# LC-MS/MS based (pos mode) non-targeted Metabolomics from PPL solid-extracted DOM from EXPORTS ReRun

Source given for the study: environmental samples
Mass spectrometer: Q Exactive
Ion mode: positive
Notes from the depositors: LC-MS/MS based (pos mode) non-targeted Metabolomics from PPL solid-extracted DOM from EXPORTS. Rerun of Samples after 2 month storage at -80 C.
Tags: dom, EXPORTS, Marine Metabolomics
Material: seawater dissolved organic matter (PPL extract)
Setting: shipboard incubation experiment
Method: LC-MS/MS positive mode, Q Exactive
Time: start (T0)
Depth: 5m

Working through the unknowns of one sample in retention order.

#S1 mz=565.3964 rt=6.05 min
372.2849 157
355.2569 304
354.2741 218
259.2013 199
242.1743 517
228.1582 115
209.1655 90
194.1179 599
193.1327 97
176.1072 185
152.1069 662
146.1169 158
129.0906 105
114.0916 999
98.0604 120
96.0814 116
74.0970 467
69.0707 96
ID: Tentative composition C30H53N4O6+.
Peak formulas, by exact mass: m/z 69.0707 C5H9+; m/z 74.0970 C4H12N+; m/z 96.0814 C6H10N+; m/z 98.0604 C5H8NO+; m/z 114.0916 C6H12NO+; m/z 129.0906 C7H13O2+; m/z 152.1069 C9H14NO+; m/z 176.1072 C11H14NO+; m/z 194.1179 C11H16NO2+; m/z 209.1655 C12H21N2O+; m/z 355.2569 C14H35N4O6+

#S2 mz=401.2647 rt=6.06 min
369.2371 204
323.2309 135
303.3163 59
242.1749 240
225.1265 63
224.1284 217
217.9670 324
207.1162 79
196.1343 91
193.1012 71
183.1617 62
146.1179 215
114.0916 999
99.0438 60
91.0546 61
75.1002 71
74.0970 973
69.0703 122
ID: Ion C20H37N2O6+, likely [M+H]+ of C20H36N2O6; structure open. Class: Fatty Acyls.
Peak formulas, by exact mass: m/z 69.0703 C5H9+; m/z 74.0970 C4H12N+; m/z 91.0546 C7H7+; m/z 99.0438 C5H7O2+; m/z 114.0916 C6H12NO+; m/z 146.1179 C7H16NO2+; m/z 193.1012 C15H13+; m/z 196.1343 C11H18NO2+; m/z 224.1284 C12H18NO3+; m/z 242.1749 C13H24NO3+
Candidates for C20H36N2O6 [M+H]+, with the chance of each: 0.18 O=C(O)CCCCCNC(=O)CCCCCCC(=O)NCCCCCC(=O)O; 0.16 COC(=O)CCCCCNC(=O)CCCCC(=O)NCCCCCC(=O)OC; 0.66 other

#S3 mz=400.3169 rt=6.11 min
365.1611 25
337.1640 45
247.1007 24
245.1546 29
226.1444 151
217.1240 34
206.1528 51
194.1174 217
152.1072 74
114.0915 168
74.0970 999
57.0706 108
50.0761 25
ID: Low-mass fragments fit 152.1072 C9H14NO+, 114.0915 C6H12NO+, 74.0970 C4H12N+. Candidate ion formulas, none certain: C21H42N3O4+ (50% of fragment height). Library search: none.
